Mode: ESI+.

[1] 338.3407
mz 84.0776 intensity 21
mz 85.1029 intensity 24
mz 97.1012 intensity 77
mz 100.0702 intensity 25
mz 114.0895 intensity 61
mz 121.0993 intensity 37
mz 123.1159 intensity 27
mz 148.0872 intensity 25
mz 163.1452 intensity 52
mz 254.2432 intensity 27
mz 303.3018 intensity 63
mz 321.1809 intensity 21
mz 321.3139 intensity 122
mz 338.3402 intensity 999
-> Likely the lipid FA 22:1 amide (C22H43NO, [M+H]+). It comes off at 8.4 min.

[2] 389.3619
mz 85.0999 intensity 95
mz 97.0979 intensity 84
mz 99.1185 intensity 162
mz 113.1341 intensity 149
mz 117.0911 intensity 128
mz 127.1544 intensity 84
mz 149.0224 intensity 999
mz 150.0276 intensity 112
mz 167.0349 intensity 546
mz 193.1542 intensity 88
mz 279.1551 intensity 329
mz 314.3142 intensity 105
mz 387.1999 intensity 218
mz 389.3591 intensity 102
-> Best ion formula, uncertain: C23H49O4+. It comes off at 8.4 min.

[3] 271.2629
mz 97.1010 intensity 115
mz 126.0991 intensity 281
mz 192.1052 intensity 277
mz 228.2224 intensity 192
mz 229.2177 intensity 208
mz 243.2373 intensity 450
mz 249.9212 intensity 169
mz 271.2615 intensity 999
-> Ion C17H35O2+, likely [M+H]+ of C17H34O2; structure open. It comes off at 8.5 min.

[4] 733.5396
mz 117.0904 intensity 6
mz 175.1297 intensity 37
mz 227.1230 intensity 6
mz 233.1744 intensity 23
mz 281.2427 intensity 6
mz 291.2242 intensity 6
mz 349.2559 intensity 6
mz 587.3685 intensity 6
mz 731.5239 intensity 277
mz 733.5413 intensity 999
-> Best ion formula, uncertain: C38H78NaO11+. This ion alone may not settle the call. It comes off at 8.5 min.

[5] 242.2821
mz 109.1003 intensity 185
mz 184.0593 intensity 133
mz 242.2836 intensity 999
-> Best ion formula, uncertain: C16H36N+. This scan alone may not settle the call. It comes off at 8.6 min.

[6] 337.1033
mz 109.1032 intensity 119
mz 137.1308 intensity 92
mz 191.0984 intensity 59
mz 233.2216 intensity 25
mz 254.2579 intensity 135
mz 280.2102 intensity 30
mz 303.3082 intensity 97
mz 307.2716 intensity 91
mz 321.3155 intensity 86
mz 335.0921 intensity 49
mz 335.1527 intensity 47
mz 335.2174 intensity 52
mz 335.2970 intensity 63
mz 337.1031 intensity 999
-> Best ion formula, uncertain: C18H18NaO5+. This scan alone may not settle the call. It comes off at 8.6 min.

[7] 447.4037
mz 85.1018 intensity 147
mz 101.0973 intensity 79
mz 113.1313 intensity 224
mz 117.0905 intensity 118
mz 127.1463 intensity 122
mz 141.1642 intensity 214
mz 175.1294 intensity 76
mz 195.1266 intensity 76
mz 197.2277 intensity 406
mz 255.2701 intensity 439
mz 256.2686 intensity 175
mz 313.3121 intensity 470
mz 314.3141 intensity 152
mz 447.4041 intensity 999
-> Ion C26H55O5+, likely [M+H]+ of C26H54O5; structure open. This scan alone may not settle the call. Estimated probability 0.83. It comes off at 8.6 min.
Peak formulas, by exact mass: 85.1018 C6H13+ | 101.0973 C6H13O+ | 113.1313 C8H17+ | 117.0905 C6H13O2+ | 141.1642 C10H21+ | 197.2277 C14H29+ | 255.2701 C17H35O+ | 313.3121 C20H41O2+ | 447.4041 C26H55O5+ (precursor)
Chance of each structure for C26H54O5 [M+H]+: 2-[2-[2-(2-octadecoxyethoxy)ethoxy]ethoxy]ethanol, CCCCCCCCCCCCCCCCCCOCCOCCOCCOCCO: 0.31 | 1-[2-[2-[2-(2-octoxyethoxy)ethoxy]ethoxy]ethoxy]decane, CCCCCCCCCCOCCOCCOCCOCCOCCCCCCCC: 0.05 | 1-[2-[2-[2-(2-hexoxyethoxy)ethoxy]ethoxy]ethoxy]dodecane, CCCCCCCCCCCCOCCOCCOCCOCCOCCCCCC: 0.05 | 1-[2-[2-[2-(2-pentoxyethoxy)ethoxy]ethoxy]ethoxy]tridecane, CCCCCCCCCCCCCOCCOCCOCCOCCOCCCCC: 0.04 | none of these: 0.55

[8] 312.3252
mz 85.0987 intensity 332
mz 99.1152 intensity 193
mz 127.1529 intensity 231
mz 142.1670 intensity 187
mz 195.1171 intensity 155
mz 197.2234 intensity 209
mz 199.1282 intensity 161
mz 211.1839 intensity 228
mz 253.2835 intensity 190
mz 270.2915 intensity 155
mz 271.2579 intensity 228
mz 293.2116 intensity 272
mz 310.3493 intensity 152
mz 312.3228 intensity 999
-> Formula: undetermined. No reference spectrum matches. It comes off at 8.7 min.

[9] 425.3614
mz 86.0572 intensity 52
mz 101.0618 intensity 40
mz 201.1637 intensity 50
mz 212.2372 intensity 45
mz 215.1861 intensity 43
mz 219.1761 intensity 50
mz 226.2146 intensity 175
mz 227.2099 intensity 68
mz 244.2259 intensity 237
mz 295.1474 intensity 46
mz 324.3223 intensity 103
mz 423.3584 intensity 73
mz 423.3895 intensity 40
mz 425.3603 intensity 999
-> Best ion formula, uncertain: C26H49O4+. This scan alone may not settle the call. It comes off at 8.7 min.

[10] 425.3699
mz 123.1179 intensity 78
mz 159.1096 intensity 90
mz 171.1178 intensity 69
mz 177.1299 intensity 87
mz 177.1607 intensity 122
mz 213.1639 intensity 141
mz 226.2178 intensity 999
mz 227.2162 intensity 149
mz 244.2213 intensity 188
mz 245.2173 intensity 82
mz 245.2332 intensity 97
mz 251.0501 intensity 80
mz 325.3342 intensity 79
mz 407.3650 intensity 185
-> Small ions: 171.1178 C13H15+, 123.1179 C9H15+. Formula: undetermined. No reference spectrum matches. It comes off at 8.7 min.

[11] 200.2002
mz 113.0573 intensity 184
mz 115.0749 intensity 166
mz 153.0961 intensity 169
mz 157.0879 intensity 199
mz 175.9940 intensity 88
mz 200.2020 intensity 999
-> Best ion formula, uncertain: C12H26NO+. It comes off at 8.7 min.

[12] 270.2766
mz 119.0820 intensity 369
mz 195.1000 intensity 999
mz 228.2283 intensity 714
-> Best ion formula, uncertain: C17H36NO+. This scan alone may not settle the call. It comes off at 8.7 min.

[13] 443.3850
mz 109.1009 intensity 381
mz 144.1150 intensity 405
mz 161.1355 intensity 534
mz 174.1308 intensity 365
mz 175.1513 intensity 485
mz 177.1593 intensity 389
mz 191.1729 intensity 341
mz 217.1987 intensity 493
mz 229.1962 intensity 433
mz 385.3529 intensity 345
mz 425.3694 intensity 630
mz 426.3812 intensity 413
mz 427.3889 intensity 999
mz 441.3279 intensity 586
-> Composition C30H51O2+; not identified further. This scan alone may not settle the call. Some main peaks are unassigned, so the spectrum may be mixed. It comes off at 8.8 min.

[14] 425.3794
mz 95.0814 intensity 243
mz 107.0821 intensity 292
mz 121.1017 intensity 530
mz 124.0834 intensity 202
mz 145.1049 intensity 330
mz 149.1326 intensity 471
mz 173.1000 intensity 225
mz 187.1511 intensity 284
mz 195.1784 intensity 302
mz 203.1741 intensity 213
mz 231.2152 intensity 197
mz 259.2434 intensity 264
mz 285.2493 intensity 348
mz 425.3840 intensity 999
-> Small ions: 149.1326 C11H17+, 121.1017 C9H13+. Formula: undetermined. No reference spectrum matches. It comes off at 8.8 min.

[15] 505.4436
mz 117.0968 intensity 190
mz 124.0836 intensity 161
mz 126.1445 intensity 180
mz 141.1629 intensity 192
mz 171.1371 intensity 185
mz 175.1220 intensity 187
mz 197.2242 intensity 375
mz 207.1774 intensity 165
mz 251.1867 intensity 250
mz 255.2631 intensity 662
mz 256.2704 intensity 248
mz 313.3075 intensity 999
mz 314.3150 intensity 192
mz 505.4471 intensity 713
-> Best ion formula, uncertain: C29H61O6+. This scan alone may not settle the call. Some main peaks are unassigned, so the spectrum may be mixed. It comes off at 8.8 min.

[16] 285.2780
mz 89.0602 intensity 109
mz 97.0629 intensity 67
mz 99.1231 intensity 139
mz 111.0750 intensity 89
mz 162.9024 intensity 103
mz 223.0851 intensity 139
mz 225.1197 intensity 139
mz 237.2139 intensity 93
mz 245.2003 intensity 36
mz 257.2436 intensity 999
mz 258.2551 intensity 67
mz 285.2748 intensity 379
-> Composition C18H37O2+; not identified further. This scan alone may not settle the call. Some main peaks are unassigned, so the spectrum may be mixed. It comes off at 8.8 min.

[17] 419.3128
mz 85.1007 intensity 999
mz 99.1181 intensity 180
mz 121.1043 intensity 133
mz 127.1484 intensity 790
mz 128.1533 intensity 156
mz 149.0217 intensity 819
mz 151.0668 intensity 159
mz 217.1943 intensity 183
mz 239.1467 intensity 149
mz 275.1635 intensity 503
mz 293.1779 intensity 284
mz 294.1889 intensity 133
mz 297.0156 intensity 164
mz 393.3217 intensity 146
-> Composition C26H43O4+; not identified further. This scan alone may not settle the call. It comes off at 8.8 min.

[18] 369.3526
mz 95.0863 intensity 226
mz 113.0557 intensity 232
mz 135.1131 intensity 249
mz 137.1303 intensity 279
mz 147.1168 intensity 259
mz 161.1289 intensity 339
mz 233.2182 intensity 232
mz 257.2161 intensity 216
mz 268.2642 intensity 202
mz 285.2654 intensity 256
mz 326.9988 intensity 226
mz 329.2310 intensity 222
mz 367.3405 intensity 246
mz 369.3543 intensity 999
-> Best ion formula, uncertain: C27H45+. This scan alone may not settle the call. Some main peaks are unassigned, so the spectrum may be mixed. It comes off at 8.8 min.

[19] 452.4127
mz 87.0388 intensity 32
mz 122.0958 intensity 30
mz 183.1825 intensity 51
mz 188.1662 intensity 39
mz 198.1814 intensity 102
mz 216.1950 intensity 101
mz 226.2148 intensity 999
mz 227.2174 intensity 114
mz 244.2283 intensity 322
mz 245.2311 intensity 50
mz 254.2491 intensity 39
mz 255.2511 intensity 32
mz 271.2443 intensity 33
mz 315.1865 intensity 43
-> Best ion formula, uncertain: C28H54NO3+. This scan alone may not settle the call. It comes off at 8.8 min.

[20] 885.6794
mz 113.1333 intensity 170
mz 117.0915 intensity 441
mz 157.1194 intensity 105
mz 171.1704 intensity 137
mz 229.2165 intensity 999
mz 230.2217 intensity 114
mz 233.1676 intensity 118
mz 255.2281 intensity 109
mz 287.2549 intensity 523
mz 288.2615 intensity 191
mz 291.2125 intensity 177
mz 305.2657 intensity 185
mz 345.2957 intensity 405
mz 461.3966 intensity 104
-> Small ions: 113.1333 C8H17+. Formula: undetermined. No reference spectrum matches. It comes off at 8.8 min.

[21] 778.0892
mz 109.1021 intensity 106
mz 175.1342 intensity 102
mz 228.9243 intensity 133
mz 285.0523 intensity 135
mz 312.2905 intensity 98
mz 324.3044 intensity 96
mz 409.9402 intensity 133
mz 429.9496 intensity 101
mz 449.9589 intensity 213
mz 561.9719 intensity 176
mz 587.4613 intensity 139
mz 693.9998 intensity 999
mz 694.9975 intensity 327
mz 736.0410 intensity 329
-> Precursor loses C3H6 to 736.0410. Small ions: 109.1021 C8H13+. Formula: undetermined. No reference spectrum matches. It comes off at 8.9 min.

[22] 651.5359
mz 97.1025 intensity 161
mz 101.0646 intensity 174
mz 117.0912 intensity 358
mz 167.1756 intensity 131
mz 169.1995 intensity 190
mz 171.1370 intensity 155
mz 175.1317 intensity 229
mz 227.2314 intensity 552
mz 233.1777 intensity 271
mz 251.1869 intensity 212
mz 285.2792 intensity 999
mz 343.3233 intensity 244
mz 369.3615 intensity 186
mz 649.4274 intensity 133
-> Best ion formula, uncertain: C36H75O9+. This scan alone may not settle the call. It comes off at 8.9 min.

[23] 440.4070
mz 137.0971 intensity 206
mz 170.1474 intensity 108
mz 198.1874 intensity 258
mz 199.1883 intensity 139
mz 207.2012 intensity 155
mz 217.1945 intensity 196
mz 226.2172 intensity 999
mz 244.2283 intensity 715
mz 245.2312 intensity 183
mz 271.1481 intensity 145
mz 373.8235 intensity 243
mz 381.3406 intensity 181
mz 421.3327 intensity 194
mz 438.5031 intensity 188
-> Tentatively the lipid Cer 27:0;O3 (C27H55NO4, [M+H-H2O]+). Estimated probability 0.53. It comes off at 9.0 min.
Peak formulas, by exact mass: 137.0971 C9H13O+ | 217.1945 C16H25+ | 226.2172 C14H28NO+ | 244.2283 C14H30NO2+

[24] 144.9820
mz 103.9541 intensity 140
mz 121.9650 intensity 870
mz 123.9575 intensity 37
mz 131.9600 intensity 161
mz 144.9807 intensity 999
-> Reads as inorganic or metal-containing ion. Estimated probability 0.80. It comes off at 9.0 min.

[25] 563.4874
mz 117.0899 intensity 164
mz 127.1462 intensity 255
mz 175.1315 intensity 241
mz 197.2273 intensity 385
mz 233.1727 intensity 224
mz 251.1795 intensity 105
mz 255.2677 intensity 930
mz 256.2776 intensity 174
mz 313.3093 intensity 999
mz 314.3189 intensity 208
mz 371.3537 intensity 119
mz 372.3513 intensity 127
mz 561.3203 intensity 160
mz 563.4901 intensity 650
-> Ion C32H67O7+, likely [M+H]+ of C32H66O7; structure open. Likely class: Organooxygen compounds. Estimated probability 0.89. It comes off at 9.0 min.
Peak formulas, by exact mass: 117.0899 C6H13O2+ | 197.2273 C14H29+ | 255.2677 C17H35O+ | 313.3093 C20H41O2+ | 371.3537 C23H47O3+ | 563.4901 C32H67O7+ (precursor)
Chance of each structure for C32H66O7 [M+H]+: CCCCCCCCCCCCCCOCC(C)OCC(C)OCC(C)OCC(C)OCC(C)OCC(C)O (in silico): 0.16 | none of these: 0.84

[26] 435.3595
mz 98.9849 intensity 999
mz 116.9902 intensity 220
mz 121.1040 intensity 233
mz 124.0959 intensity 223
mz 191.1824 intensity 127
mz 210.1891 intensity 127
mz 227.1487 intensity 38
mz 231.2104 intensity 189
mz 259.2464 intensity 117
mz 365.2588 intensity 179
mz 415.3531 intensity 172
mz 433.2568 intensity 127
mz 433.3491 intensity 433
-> Ion C24H52O4P+, likely [M+H]+ of C24H51O4P; structure open. It comes off at 9.0 min.

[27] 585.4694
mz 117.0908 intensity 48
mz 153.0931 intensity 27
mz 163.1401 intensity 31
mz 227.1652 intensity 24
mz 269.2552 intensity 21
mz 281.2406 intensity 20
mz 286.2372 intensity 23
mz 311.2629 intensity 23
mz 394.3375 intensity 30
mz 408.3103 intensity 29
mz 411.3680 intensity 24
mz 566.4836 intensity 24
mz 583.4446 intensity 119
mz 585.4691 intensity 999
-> Composition C32H66NaO7+; not identified further. This ion alone may not settle the call. It comes off at 9.1 min.

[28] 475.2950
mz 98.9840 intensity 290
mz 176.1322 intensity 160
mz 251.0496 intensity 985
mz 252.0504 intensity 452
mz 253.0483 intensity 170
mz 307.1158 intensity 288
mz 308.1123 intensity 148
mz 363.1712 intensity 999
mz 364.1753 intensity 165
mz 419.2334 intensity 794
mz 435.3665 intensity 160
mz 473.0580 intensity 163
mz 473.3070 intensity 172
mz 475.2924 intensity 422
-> Ion C28H44O4P+, likely [M+H]+ of C28H43O4P; structure open. It comes off at 9.1 min.

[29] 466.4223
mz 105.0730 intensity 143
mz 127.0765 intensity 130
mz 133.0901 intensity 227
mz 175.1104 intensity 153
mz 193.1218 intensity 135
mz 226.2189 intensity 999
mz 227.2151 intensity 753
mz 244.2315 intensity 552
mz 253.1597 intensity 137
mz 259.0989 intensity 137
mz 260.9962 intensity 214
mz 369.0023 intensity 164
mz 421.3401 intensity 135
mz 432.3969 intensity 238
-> Best ion formula, uncertain: C29H56NO3+. This scan alone may not settle the call. Some main peaks are unassigned, so the spectrum may be mixed. It comes off at 9.1 min.

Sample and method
Species: Homo sapiens
Instrument: maXis
Preparation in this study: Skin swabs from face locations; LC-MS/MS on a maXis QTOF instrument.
Treatment: Colgate facial cleanser
Material: facial skin swab
Time: day 14, 24 hours after use
Data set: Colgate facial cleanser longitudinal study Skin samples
